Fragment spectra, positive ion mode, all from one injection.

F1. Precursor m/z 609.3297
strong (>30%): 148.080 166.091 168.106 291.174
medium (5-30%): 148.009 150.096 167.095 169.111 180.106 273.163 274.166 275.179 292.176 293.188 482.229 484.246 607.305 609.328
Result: Ion C33H45N4O7+, likely [M+H]+ of C33H44N4O7; structure open. It comes off at 5.0 min.

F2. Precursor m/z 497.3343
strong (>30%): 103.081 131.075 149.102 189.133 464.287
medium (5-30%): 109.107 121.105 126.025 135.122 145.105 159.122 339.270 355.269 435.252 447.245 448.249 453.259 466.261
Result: Best ion formula, uncertain: C24H49O10+. Another ion of the same compound would help confirm this. Much of the strong signal is not assigned to this ion. It comes off at 5.3 min.

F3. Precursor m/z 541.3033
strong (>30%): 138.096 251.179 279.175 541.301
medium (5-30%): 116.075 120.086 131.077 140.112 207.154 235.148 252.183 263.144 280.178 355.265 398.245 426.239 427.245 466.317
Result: Ion C29H41N4O6+, likely [M+H]+ of C29H40N4O6; structure open. It comes off at 5.3 min.

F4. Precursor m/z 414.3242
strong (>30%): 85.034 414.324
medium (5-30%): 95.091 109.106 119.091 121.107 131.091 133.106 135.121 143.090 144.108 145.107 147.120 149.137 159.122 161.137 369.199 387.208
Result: Best ion formula, uncertain: C23H44NO5+. The call may need more than this one scan. Much of the strong signal is not assigned to this ion. It comes off at 5.3 min.

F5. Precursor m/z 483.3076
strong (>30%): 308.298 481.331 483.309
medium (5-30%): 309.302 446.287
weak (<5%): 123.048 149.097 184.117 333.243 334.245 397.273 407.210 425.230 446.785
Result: Best ion formula, uncertain: C28H44NaO5+. Another ion of the same compound would help confirm this. It comes off at 6.7 min.

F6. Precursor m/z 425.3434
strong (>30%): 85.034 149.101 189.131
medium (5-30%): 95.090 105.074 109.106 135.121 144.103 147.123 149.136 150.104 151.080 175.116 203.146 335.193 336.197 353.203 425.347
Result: Best ion formula, uncertain: C29H45O2+. Much of the strong signal is not assigned to this ion. It comes off at 6.8 min.

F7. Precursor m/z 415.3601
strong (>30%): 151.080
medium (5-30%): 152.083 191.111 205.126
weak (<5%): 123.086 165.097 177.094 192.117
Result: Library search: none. Formula candidates: C25H51O2S+ (score 0.15, explains 87%). It comes off at 8.6 min.

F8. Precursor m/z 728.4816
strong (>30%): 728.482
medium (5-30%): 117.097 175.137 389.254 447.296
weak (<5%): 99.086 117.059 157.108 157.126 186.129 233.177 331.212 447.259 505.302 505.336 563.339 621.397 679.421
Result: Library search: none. No confident formula. It comes off at 8.8 min.

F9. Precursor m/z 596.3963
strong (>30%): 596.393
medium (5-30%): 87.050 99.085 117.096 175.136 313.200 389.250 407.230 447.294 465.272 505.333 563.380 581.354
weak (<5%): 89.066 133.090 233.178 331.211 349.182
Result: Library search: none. No confident formula. Neutral losses: C3H9NO2 to 505.333. It comes off at 8.9 min.

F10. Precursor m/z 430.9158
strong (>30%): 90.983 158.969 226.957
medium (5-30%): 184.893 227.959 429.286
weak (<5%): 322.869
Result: Reads as inorganic or metal-containing ion. A better scan would help confirm this. It comes off at 12.2 min.

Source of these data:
Sample origin: Mus musculus
MS platform: impact
Sample: treatment: Trypanosoma cruzi infection (CL+Luc); extract: 50% methanol; health: Chagas disease (infected); material: feces; time: day 24 post-infection; latitude and longitude as deposited: 32.84 N, 117.26 W; infection phase: post; method: LC-MS C18 positive ESI, maXis Impact
Keywords: Chagas, fecal, Trypanosoma cruzi
